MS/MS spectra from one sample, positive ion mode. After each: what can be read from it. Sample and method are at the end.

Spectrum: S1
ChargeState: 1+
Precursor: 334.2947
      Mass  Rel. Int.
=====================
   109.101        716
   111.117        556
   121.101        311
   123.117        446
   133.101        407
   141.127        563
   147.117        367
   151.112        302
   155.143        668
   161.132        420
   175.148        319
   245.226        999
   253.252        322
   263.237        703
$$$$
By mass alone: 133.101 C10H13+, 123.117 C9H15+, 111.117 C8H15+, 109.101 C8H13+. Elutes at 5.1 min.

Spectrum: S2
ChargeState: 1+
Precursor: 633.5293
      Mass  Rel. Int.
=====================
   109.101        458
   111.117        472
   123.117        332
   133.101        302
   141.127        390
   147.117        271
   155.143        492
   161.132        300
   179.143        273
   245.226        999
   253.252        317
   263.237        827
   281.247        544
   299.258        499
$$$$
By mass alone: 161.132 C12H17+, 155.143 C10H19O+, 147.117 C11H15+, 141.127 C9H17O+, 133.101 C10H13+, 123.117 C9H15+, 111.117 C8H15+, 109.101 C8H13+. Elutes at 5.1 min.

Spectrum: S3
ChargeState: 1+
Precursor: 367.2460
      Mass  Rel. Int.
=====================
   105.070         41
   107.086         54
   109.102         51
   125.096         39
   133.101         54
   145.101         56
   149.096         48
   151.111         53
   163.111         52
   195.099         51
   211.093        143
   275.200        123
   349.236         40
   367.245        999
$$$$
By mass alone: 151.111 C10H15O+, 149.096 C10H13O+, 145.101 C11H13+, 133.101 C10H13+, 125.096 C8H13O+, 109.102 C8H13+, 107.086 C8H11+, 105.070 C8H9+. Elutes at 5.1 min.

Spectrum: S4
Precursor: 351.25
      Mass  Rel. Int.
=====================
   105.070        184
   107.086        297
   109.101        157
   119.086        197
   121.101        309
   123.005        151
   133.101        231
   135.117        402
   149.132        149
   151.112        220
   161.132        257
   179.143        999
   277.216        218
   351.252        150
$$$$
By mass alone: 151.112 C10H15O+, 149.132 C11H17+, 135.117 C10H15+, 133.101 C10H13+, 119.086 C9H11+, 109.101 C8H13+, 107.086 C8H11+, 105.070 C8H9+. Elutes at 5.1 min.

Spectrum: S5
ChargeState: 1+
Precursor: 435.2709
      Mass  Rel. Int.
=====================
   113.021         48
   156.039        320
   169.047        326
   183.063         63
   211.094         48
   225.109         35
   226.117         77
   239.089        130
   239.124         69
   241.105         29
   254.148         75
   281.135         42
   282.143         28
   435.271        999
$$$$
No annotation. Elutes at 5.1 min.

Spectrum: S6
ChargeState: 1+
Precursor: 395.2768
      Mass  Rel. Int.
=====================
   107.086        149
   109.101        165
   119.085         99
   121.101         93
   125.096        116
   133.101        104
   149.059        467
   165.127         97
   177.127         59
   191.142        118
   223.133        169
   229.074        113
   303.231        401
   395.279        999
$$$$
By mass alone: 165.127 C11H17O+, 133.101 C10H13+, 125.096 C8H13O+, 119.085 C9H11+, 109.101 C8H13+, 107.086 C8H11+. Elutes at 5.1 min.

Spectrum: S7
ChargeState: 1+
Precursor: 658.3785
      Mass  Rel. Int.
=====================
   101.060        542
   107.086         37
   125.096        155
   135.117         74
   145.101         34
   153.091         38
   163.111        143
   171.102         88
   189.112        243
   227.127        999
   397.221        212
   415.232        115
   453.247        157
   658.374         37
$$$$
By mass alone: 171.102 C9H15O3+, 135.117 C10H15+, 125.096 C8H13O+, 101.060 C5H9O2+. Elutes at 5.1 min.

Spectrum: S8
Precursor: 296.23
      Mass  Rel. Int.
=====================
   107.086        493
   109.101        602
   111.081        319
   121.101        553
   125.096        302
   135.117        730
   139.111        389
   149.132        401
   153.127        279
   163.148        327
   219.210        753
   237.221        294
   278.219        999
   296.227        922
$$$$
Best ion formula, uncertain: C18H31O3+. The selected precursor is its M+1 isotope peak. Elutes at 5.1 min.

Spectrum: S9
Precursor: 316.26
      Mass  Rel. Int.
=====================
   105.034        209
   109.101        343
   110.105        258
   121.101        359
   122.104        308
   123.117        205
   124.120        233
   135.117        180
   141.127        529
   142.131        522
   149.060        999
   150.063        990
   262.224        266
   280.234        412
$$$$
By mass alone: 141.127 C9H17O+, 135.117 C10H15+, 123.117 C9H15+, 109.101 C8H13+. Elutes at 5.1 min.

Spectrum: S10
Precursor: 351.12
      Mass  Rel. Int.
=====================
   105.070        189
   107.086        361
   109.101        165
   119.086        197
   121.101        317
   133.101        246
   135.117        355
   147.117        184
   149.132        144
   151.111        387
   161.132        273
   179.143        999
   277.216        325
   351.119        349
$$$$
By mass alone: 161.132 C12H17+, 151.111 C10H15O+, 149.132 C11H17+, 147.117 C11H15+, 135.117 C10H15+, 133.101 C10H13+, 119.086 C9H11+, 109.101 C8H13+, 107.086 C8H11+, 105.070 C8H9+. Elutes at 5.1 min.

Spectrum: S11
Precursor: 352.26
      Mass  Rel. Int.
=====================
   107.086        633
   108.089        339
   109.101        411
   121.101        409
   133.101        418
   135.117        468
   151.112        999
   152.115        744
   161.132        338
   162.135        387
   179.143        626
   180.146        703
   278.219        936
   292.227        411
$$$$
By mass alone: 161.132 C12H17+, 151.112 C10H15O+, 135.117 C10H15+, 133.101 C10H13+, 109.101 C8H13+, 107.086 C8H11+. Elutes at 5.1 min.

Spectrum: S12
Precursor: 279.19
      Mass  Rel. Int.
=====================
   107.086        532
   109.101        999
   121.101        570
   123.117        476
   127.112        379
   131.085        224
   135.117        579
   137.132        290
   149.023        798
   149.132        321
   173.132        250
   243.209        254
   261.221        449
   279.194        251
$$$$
By mass alone: 173.132 C13H17+, 149.132 C11H17+, 137.132 C10H17+, 135.117 C10H15+, 131.085 C10H11+, 127.112 C8H15O+, 123.117 C9H15+, 109.101 C8H13+, 107.086 C8H11+. Elutes at 5.1 min.

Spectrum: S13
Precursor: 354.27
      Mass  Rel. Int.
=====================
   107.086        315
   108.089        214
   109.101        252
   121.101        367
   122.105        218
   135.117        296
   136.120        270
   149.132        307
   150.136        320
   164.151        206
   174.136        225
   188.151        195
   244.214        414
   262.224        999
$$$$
The ion is C21H37O4+. The selected precursor is its M+1 isotope peak. Elutes at 5.2 min.

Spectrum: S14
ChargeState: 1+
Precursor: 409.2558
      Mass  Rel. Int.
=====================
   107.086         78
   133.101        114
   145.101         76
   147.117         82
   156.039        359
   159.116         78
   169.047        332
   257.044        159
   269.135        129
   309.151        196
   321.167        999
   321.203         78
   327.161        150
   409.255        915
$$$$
By mass alone: 159.116 C12H15+, 147.117 C11H15+, 145.101 C11H13+, 133.101 C10H13+, 107.086 C8H11+. Elutes at 5.2 min.

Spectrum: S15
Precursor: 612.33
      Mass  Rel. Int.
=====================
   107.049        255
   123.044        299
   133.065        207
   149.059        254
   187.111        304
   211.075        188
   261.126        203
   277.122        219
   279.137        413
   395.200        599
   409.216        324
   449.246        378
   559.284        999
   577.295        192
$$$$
By mass alone: 123.044 C7H7O2+, 107.049 C7H7O+. Elutes at 5.2 min.

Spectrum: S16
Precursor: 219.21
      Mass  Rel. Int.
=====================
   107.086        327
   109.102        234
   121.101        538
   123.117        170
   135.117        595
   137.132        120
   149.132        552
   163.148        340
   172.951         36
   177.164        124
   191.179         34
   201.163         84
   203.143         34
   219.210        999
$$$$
By mass alone: 163.148 C12H19+, 149.132 C11H17+, 137.132 C10H17+, 135.117 C10H15+, 123.117 C9H15+, 109.102 C8H13+, 107.086 C8H11+. Elutes at 5.2 min.

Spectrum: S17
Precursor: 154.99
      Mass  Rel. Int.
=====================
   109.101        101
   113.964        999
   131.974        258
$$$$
Reads as inorganic or metal-containing ion. Elutes at 5.2 min.

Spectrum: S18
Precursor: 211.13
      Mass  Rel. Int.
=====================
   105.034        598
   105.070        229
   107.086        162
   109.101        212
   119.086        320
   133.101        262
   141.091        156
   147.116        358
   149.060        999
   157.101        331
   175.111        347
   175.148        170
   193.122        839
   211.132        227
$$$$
By mass alone: 141.091 C8H13O2+. Elutes at 5.2 min.

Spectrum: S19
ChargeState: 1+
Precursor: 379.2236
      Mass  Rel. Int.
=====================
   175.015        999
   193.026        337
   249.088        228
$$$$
No confident match or formula. Elutes at 5.2 min.

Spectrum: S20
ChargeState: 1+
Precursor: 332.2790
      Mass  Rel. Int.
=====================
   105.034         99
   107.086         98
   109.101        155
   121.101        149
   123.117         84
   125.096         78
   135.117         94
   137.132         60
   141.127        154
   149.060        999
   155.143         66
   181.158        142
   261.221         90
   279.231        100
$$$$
By mass alone: 155.143 C10H19O+, 141.127 C9H17O+, 125.096 C8H13O+, 123.117 C9H15+, 109.101 C8H13+, 107.086 C8H11+. Elutes at 5.2 min.

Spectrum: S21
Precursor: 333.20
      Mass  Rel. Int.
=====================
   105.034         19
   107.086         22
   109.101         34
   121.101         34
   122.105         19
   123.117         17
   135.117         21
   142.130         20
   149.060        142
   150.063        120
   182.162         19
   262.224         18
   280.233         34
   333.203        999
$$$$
By mass alone: 135.117 C10H15+, 123.117 C9H15+, 109.101 C8H13+, 107.086 C8H11+. Elutes at 5.2 min.

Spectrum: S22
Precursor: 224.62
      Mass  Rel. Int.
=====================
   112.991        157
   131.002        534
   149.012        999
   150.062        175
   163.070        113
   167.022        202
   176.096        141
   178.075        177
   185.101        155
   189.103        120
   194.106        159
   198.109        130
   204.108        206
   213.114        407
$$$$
Unassigned. Elutes at 5.2 min.

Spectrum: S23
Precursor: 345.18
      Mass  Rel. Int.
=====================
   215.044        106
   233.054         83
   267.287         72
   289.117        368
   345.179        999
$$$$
Not annotated. Elutes at 5.2 min.

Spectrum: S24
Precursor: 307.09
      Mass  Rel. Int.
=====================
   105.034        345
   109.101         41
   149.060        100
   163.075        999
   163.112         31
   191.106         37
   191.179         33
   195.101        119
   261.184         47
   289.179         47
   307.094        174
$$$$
No confident match or formula. Elutes at 5.2 min.

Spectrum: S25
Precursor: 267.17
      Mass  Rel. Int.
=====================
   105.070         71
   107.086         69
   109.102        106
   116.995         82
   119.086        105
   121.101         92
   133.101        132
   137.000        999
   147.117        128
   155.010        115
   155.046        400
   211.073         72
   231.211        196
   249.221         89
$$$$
By mass alone: 147.117 C11H15+, 133.101 C10H13+, 119.086 C9H11+, 109.102 C8H13+, 107.086 C8H11+, 105.070 C8H9+. Elutes at 5.2 min.

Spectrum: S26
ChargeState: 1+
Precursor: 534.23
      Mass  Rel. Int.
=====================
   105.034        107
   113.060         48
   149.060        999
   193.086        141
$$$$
No annotation. Elutes at 5.2 min.

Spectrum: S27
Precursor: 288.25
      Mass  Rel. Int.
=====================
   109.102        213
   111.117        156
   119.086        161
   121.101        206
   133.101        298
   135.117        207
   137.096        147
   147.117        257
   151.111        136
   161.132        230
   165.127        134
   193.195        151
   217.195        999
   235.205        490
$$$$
Not annotated. Elutes at 5.2 min.

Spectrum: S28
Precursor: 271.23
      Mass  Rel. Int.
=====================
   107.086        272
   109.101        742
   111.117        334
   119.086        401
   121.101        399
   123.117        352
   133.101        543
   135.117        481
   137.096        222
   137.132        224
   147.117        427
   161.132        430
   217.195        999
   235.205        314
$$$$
Unknown. Elutes at 5.2 min.

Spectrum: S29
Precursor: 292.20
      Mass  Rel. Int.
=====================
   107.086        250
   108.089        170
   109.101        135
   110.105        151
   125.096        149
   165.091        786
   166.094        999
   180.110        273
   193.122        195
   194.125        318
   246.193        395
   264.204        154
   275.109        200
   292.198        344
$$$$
By mass alone: 125.096 C8H13O+, 109.101 C8H13+, 107.086 C8H11+. Elutes at 5.3 min.

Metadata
The study covers: Homo sapiens, Felis catus
MS platform: qExactive
Study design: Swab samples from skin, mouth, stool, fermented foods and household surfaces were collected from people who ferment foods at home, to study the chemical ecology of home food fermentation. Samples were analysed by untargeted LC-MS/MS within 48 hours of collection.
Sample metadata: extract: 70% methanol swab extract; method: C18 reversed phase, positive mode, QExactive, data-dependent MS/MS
Title: Fermentation Festival Samples GNPS
Tags: Fermentation
